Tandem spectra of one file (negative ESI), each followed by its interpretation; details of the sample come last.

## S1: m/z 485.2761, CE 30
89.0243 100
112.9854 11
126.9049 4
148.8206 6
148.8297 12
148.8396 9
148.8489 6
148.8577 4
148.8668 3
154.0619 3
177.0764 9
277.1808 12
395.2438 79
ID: Tentative composition C25H41O9-. This ion alone may not settle the call. Confidence 0.56. tR 65 s.
Annotated peaks: 89.0243 C3H5O3-; 177.0764 C7H13O5-; 277.1808 C17H25O3-; 395.2438 C22H35O6- (C3H6O3 lost)

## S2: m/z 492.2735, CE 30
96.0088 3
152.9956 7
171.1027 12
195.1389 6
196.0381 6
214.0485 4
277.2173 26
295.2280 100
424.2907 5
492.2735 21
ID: Tentatively the lipid LPE 18:2;O (C23H44NO8P, [M-H]-). Confidence 0.91. tR 66 s.
Annotated peaks: 152.9956 C3H6O5P-; 171.1027 C9H15O3-; 195.1389 C12H19O2-; 196.0381 C5H11NO5P-; 214.0485 C5H13NO6P-; 277.2173 C18H29O2-; 295.2280 C18H31O3-; 492.2735 C23H43NO8P- (precursor)

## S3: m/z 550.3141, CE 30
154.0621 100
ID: Tentative composition C26H49NO9P-. This ion alone may not settle the call. tR 66 s.

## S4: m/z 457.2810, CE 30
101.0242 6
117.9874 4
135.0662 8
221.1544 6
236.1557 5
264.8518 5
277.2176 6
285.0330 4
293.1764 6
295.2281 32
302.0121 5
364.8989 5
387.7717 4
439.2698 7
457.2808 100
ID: Tentative composition C24H41O8-. Confidence 0.85. tR 67 s.
Annotated peaks: 101.0242 C4H5O3-; 135.0662 C5H11O4-; 221.1544 C14H21O2-; 277.2176 C18H29O2-; 293.1764 C17H25O4-; 295.2281 C18H31O3-; 439.2698 C24H39O7- (H2O lost); 457.2808 C24H41O8- (precursor)
Chance of each structure for C24H42O8 [M-H]-: O=C(O)CCCCCCCC=CCC=CCCCCCOC1OC(CO)C(O)C(O)C1O 39%; other 61%

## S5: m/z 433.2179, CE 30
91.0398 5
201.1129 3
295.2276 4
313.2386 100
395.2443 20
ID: Tentative composition C22H36ClO6-. The selected precursor is its M+2 isotope peak. Confidence 0.71. The spectrum may be mixed. tR 67 s.

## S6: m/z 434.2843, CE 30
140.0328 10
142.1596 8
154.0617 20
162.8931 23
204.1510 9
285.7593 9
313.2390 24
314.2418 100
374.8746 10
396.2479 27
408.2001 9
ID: Composition C22H41O8-; not identified further. The selected precursor is its M+1 isotope peak. tR 67 s.

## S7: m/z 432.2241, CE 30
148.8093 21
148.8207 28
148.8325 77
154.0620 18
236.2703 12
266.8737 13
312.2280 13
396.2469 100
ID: Tentative composition C22H36ClO6-. The selected precursor is its M+1 isotope peak. tR 67 s.

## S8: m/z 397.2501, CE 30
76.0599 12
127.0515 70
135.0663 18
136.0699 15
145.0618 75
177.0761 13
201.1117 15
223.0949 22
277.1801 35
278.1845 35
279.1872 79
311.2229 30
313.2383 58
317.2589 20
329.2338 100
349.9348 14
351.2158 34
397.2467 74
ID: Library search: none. No formula scored well. tR 69 s.

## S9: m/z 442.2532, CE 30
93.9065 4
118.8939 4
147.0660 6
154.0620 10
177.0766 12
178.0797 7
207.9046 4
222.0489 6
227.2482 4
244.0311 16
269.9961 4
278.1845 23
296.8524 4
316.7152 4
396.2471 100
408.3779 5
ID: Composition C23H37O8-; not identified further. The selected precursor is its M+1 isotope peak. tR 69 s.

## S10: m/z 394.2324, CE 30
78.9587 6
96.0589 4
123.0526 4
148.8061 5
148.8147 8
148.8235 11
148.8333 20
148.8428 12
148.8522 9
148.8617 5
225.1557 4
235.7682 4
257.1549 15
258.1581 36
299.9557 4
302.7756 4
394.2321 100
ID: Composition C22H33O6-; not identified further. The selected precursor is its M+1 isotope peak. tR 69 s.

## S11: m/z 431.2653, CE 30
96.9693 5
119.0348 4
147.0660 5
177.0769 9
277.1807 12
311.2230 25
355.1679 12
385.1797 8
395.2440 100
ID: Tentative composition C22H39O8-. This scan alone may not settle the call. Confidence 0.72. The spectrum may be mixed. tR 70 s.
Annotated peaks: 147.0660 C6H11O4-; 177.0769 C7H13O5-; 311.2230 C18H31O4-; 395.2440 C22H35O6- (2 H2O lost)

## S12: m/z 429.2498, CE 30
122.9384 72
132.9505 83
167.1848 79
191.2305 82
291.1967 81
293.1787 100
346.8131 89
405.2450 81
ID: Tentative composition C22H37O8-. This scan alone may not settle the call. Much of the strong signal is not assigned to this ion. tR 70 s.

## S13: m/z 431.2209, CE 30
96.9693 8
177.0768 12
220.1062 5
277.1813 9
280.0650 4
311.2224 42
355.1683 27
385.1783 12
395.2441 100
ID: Likely formula C22H36O6 ([M+Cl]-, ion C22H36ClO6-). Confidence 0.73. The spectrum may be mixed. tR 71 s.
Annotated peaks: 96.9693 CH2ClO3-; 177.0768 C7H13O5-; 277.1813 C17H25O3-; 311.2224 C18H31O4-; 355.1683 C19H28ClO4- (C3H8O2 lost); 385.1783 C20H30ClO5- (C2H6O lost); 395.2441 C22H35O6- (HCl lost)
Chance of each structure for C22H36O6 [M+Cl]-: CC(C)(C)c1cc(CCC(=O)OCC(CO)(CO)CO)cc(C(C)(C)C)c1O 51%; CC(C)(C)c1cc(CCC(=O)C(O)C(CO)(CO)CO)cc(C(C)(C)C)c1O 4%; CCCCc1cc(CCC(=O)OCC(CO)(CO)CO)cc(CCCC)c1O 3%; other 42%

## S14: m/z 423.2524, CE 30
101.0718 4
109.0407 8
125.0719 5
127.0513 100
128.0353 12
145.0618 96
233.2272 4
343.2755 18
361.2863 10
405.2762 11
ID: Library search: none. No formula scored well. The spectrum may be mixed. tR 71 s.

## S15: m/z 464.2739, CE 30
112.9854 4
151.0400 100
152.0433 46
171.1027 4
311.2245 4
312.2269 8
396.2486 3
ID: Likely formula C26H40O7 ([M-H]-, ion C26H39O7-). The selected precursor is its M+1 isotope peak. Confidence 0.79. tR 72 s.

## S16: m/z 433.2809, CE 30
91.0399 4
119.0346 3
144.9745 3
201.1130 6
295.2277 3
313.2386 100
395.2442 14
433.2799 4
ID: Tentatively the lipid MG 18:1;O2 (C21H40O6, [M+HCOO]-). Confidence 0.64. tR 73 s.
Annotated peaks: 91.0399 C3H7O3-; 201.1130 C10H17O4-; 313.2386 C18H33O4-; 433.2799 C22H41O8- (precursor)

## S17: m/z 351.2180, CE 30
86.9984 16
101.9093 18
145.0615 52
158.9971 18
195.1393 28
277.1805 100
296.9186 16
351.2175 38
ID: Tentative composition C20H31O5-. This scan alone may not settle the call. Confidence 0.73. tR 74 s.
Annotated peaks: 195.1393 C12H19O2-; 277.1805 C17H25O3- (C3H6O2 lost); 351.2175 C20H31O5- (precursor)

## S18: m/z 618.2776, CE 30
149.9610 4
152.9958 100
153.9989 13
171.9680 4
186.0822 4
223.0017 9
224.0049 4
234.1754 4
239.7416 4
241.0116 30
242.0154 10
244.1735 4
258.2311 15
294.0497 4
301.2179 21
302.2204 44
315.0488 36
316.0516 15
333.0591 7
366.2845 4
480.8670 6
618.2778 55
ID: Composition C29H46O12P-; not identified further. Class: Glycerophospholipids. The selected precursor is its M+1 isotope peak. Confidence 0.98. tR 74 s.

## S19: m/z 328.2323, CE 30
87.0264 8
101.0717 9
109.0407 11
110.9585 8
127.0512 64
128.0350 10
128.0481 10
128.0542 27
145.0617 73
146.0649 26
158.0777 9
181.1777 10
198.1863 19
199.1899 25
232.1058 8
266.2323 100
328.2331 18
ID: Composition C17H31N2O4-; not identified further. The selected precursor is its M+1 isotope peak. tR 75 s.

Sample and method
Species: Helicoverpa armigera
Acquired on: Thermo Fusion Tribrid Orbitrap
Material: whole larvae
Time: mid response (12-24 h)
Method: negative mode
Treatment: artificial diet (control)
Medium: artificial diet
This injection: sample source: Mid
Study: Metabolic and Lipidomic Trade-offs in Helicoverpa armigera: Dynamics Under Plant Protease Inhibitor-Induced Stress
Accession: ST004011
